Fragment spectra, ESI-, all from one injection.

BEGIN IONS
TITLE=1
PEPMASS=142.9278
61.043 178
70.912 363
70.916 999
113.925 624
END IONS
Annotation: Likely inorganic or metal-containing ion. A better scan would help confirm this. Retention 31.3 min. CE 21.5.

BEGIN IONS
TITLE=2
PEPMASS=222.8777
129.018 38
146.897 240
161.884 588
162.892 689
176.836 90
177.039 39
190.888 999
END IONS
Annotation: Likely inorganic or metal-containing ion. Retention 31.3 min. CE 21.5.

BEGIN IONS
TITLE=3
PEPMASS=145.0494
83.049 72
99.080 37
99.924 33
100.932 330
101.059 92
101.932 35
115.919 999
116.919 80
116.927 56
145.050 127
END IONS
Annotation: Likely inorganic or metal-containing ion. The spectrum may be mixed. Retention 31.3 min. CE 21.5.

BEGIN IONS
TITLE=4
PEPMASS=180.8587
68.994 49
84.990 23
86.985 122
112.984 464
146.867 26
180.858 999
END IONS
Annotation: Likely inorganic or metal-containing ion. The spectrum may be mixed. Retention 31.3 min. CE 21.5.

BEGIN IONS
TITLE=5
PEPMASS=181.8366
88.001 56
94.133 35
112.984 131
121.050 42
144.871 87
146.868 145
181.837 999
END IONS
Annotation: Likely inorganic or metal-containing ion. Retention 31.3 min. CE 21.5.

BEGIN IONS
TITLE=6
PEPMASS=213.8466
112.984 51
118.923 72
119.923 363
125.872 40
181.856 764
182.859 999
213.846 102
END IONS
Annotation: Likely inorganic or metal-containing ion. The spectrum may be mixed. Retention 31.2 min. CE 21.5.

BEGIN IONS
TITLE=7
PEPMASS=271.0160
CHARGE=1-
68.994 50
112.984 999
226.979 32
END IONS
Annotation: Likely inorganic or metal-containing ion. Retention 31.2 min. CE 21.5.

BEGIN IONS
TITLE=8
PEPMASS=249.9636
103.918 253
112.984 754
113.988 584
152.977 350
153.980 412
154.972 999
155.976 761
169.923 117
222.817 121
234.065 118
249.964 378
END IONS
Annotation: Likely inorganic or metal-containing ion. The spectrum may be mixed. Retention 31.2 min. CE 21.5.

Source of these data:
Sample origin: Solanum lycopersicum
Instrument: Thermo Q Exactive Plus Orbitrap
Sample metadata: treatment: control (no waterlogging); strain: Moneymaker; material: roots; method: C30 reversed phase, negative mode; extract: isopropanol/chloroform/methanol lipid extraction
Project: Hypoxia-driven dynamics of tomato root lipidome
